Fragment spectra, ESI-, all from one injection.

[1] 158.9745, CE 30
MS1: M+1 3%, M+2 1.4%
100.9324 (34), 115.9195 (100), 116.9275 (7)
Reads as inorganic or metal-containing ion. (p = 0.80). It comes off at 1.1 min.

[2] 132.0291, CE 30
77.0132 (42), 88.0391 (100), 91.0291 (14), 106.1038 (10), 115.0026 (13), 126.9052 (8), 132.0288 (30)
Precursor loses CO2 to 88.0391. The spectrum may be mixed. It comes off at 1.1 min.

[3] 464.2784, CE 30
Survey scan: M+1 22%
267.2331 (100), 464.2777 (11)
Likely the lipid LPE 17:1 (C22H44NO7P, [M-H]-). (p = 0.82). It comes off at 1.1 min.
Peak formulas, by exact mass: 464.2777 C22H43NO7P- (precursor) | 267.2331 C17H31O2- (C5H12NO5P lost)

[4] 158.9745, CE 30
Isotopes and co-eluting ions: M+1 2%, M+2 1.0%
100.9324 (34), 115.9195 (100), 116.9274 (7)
Reads as inorganic or metal-containing ion. (p = 0.80). It comes off at 1.1 min.

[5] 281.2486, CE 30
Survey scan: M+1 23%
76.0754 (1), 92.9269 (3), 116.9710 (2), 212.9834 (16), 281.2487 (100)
Reads as inorganic or metal-containing ion. A better scan would help confirm this. (p = 0.78). It comes off at 1.1 min.

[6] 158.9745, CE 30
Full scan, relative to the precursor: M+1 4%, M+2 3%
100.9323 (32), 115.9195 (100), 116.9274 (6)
Reads as inorganic or metal-containing ion. (p = 0.80). It comes off at 1.2 min.

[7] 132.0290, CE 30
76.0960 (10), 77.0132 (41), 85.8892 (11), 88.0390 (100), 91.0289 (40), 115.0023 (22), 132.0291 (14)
Precursor loses CO2 to 88.0390. The spectrum may be mixed. It comes off at 1.2 min.

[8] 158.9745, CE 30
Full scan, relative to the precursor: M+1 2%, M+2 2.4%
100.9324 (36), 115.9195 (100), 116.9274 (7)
Reads as inorganic or metal-containing ion. (p = 0.80). It comes off at 1.2 min.

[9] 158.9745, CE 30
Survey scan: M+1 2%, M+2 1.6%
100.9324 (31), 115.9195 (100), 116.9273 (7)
Reads as inorganic or metal-containing ion. (p = 0.80). It comes off at 1.2 min.

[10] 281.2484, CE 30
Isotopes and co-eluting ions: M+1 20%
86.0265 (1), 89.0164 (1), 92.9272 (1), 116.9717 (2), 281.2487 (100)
Reads as inorganic or metal-containing ion. A better scan would help confirm this. (p = 0.78). It comes off at 1.3 min.

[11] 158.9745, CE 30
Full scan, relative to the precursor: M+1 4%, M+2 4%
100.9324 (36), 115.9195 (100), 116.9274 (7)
Reads as inorganic or metal-containing ion. (p = 0.80). It comes off at 1.3 min.

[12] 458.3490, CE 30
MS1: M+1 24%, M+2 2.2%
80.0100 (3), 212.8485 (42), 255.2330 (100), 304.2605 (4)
Ion formula probably C25H48NO6-. (p = 0.55). It comes off at 1.3 min.
Peak formulas, by exact mass: 255.2330 C16H31O2-

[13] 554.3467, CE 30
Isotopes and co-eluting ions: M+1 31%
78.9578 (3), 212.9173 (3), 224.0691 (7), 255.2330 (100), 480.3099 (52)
Likely the lipid LPC 16:0 (C24H50NO7P, [M+CH3COO]-). (p = 0.75). It comes off at 1.3 min.
Peak formulas, by exact mass: 480.3099 C23H47NO7P- (C3H6O2 lost) | 255.2330 C16H31O2- | 224.0691 C7H15NO5P-

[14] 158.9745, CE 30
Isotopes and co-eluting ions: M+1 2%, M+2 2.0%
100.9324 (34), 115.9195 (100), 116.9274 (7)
Reads as inorganic or metal-containing ion. (p = 0.80). It comes off at 1.3 min.

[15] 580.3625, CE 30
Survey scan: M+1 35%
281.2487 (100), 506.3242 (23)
A weak lead: LPC 18:1, C26H52NO7P, [M+CH3COO]-. A better scan would help confirm this. (p = 0.53). It comes off at 1.3 min.
Peak formulas, by exact mass: 506.3242 C25H49NO7P- (C3H6O2 lost) | 281.2487 C18H33O2-

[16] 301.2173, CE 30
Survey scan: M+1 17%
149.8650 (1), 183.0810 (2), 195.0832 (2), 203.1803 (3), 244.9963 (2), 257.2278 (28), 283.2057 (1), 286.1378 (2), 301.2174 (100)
Ion formula probably C20H29O2-. (p = 0.51). It comes off at 1.3 min.
Peak formulas, by exact mass: 301.2174 C20H29O2- (precursor) | 257.2278 C19H29- (CO2 lost) | 203.1803 C15H23- (C5H6O2 lost)

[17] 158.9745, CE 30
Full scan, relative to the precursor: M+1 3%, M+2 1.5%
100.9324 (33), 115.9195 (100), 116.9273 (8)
Reads as inorganic or metal-containing ion. (p = 0.80). It comes off at 1.4 min.

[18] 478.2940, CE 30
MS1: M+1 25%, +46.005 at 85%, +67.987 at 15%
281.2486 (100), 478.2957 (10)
A weak lead: LPE 18:1, C23H46NO7P, [M-H]-. (p = 0.56). It comes off at 1.4 min.
Peak formulas, by exact mass: 478.2957 C23H45NO7P- (precursor) | 281.2486 C18H33O2- (C5H12NO5P lost)

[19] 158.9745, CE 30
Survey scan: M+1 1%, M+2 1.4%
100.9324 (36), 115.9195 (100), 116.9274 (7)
Reads as inorganic or metal-containing ion. (p = 0.80). It comes off at 1.4 min.

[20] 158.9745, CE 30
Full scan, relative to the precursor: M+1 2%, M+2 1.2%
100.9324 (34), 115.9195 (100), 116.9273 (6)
Reads as inorganic or metal-containing ion. (p = 0.80). It comes off at 1.4 min.

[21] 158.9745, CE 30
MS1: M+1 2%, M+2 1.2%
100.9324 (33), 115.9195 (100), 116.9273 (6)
Reads as inorganic or metal-containing ion. (p = 0.80). It comes off at 1.5 min.

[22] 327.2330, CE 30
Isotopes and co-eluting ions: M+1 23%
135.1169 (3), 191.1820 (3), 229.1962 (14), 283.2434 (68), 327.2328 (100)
A weak lead: FA 22:6, C22H32O2, [M-H]-. (p = 0.51). It comes off at 1.5 min.
Peak formulas, by exact mass: 327.2328 C22H31O2- (precursor) | 283.2434 C21H31- (CO2 lost) | 229.1962 C17H25- (C5H6O2 lost)

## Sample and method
Species: Homo sapiens
Mass spectrometer: Thermo Q Exactive HF hybrid Orbitrap
Sample metadata: genotype: HADHA mutant; mass range: lowmz; material: iPSC-derived cardiomyocytes; treatment: fatty acid supplementation; method: reversed phase C18, negative mode; time: 12 days
Title: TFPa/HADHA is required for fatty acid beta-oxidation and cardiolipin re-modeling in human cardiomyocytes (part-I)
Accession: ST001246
